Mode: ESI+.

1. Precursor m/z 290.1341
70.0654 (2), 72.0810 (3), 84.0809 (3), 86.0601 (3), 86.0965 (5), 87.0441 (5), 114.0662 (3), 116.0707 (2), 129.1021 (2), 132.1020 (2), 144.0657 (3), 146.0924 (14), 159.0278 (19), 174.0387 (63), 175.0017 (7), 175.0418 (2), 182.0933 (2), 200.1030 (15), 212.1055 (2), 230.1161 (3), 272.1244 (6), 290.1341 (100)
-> Ion formula probably C11H20N3O6+. A better scan would help confirm this. Confidence 0.89. RT 0.4 min.
Assigned peaks: 72.0810 C4H10N+ | 84.0809 C5H10N+ | 86.0601 C4H8NO+ | 86.0965 C5H12N+ | 87.0441 C4H7O2+ | 114.0662 C4H8N3O+ | 144.0657 C6H10NO3+ | 146.0924 C5H12N3O2+ | 174.0387 C6H8NO5+ | 200.1030 C8H14N3O3+ (loss of C3H6O3) | 272.1244 C11H18N3O5+ (loss of H2O) | 290.1341 C11H20N3O6+ (precursor)

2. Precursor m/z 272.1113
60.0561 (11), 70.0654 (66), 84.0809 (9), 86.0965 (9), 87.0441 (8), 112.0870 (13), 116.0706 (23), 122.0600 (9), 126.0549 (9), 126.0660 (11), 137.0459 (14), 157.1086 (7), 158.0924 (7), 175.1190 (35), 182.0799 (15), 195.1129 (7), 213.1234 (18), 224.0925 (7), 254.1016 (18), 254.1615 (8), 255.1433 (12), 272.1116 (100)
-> Ion formula probably C12H18NO6+. Another ion of the same compound would help confirm this. Confidence 0.51. RT 0.3 min.
Assigned peaks: 70.0654 C4H8N+ | 84.0809 C5H10N+ | 86.0965 C5H12N+ | 87.0441 C4H7O2+ | 116.0706 C5H10NO2+ | 122.0600 C7H8NO+ | 126.0549 C6H8NO2+ | 224.0925 C11H14NO4+ (loss of CH4O2) | 254.1016 C12H16NO5+ (loss of H2O) | 272.1116 C12H18NO6+ (precursor)

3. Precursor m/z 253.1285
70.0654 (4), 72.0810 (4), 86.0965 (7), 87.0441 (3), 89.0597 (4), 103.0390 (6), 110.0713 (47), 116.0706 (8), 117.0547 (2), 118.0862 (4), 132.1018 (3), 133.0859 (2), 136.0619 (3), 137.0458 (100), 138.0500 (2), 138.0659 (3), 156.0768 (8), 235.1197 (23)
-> Tentatively Histidylproline, NC(Cc1c[nH]cn1)C(=O)N1CCCC1C(=O)O or a related isomer (C11H16N4O3, [M+H]+). Class: Carboxylic acids and derivatives. Confidence 0.59. RT 0.4 min.
Possible structures for C11H16N4O3 [M+H]+ (probability): Histidylproline, NC(Cc1c[nH]cn1)C(=O)N1CCCC1C(=O)O: 59% | none of these: 41%
Assigned peaks: 70.0654 C4H8N+ | 72.0810 C4H10N+ | 86.0965 C5H12N+ | 103.0390 C4H7O3+ | 110.0713 C5H8N3+ | 116.0706 C5H10NO2+ | 118.0862 C5H12NO2+ | 137.0458 C5H5N4O+ | 156.0768 C6H10N3O2+ (loss of C5H7NO) | 235.1197 C11H15N4O2+ (loss of H2O)

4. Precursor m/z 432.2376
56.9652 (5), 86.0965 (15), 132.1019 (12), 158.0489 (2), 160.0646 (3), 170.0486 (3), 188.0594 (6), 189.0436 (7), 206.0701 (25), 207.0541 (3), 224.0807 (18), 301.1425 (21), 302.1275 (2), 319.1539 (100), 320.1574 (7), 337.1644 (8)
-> By mass alone: 132.1019 C6H14NO2+, 86.0965 C5H12N+. RT 0.4 min.

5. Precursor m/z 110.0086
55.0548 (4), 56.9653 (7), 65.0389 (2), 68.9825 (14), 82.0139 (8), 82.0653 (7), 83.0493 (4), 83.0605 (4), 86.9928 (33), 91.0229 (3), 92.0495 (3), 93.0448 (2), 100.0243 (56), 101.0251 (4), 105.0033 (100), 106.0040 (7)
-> Reads as magnesium adduct ion (MgC3H4NO2+). Confidence 0.96. RT 0.4 min.

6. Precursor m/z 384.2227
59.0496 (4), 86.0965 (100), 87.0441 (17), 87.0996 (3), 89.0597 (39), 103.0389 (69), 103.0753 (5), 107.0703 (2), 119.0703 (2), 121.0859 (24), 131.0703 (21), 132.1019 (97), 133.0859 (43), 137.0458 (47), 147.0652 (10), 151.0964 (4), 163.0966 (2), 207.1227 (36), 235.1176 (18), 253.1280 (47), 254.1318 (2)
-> Candidate ion formulas, none certain: C16H34NO9+ (91% of fragment height). If C16H34NO9+: fragments: 253.1280 C10H21O7+, 235.1176 C10H19O6+, 207.1227 C9H19O5+, 151.0964 C6H15O4+, 147.0652 C6H11O4+, 131.0703 C6H11O3+, 121.0859 C5H13O3+, 103.0753 C5H11O2+, 103.0389 C4H7O3+, 89.0597 C4H9O2+, 87.0441 C4H7O2+, 59.0496 C3H7O+. RT 0.4 min.

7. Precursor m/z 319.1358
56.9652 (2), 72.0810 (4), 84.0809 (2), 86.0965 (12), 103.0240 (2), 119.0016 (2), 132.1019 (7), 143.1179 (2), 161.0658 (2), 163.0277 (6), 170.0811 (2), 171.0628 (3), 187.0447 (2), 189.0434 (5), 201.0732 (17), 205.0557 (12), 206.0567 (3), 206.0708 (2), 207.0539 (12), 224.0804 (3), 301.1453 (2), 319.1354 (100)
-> Reads as calcium adduct ion (CaC12H27N2O3S+). Confidence 0.52. RT 0.4 min.

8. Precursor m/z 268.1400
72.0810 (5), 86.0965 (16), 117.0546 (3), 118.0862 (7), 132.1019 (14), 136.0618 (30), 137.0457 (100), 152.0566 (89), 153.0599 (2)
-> Likely formula C11H17N5O3 ([M+H]+, ion C11H18N5O3+). Confidence 0.86. RT 0.4 min.
Assigned peaks: 72.0810 C4H10N+ | 86.0965 C5H12N+ | 118.0862 C5H12NO2+ | 132.1019 C6H14NO2+ | 136.0618 C5H6N5+ | 137.0457 C5H5N4O+ | 152.0566 C5H6N5O+

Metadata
Organism: Homo sapiens
Acquired on: Q Exactive
Study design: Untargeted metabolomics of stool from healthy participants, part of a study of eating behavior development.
Clinical group: healthy
Material: stool
Extract: ethanol-water (9:1)
Method: C18 RP-UHPLC, Q Exactive, positive mode
Project: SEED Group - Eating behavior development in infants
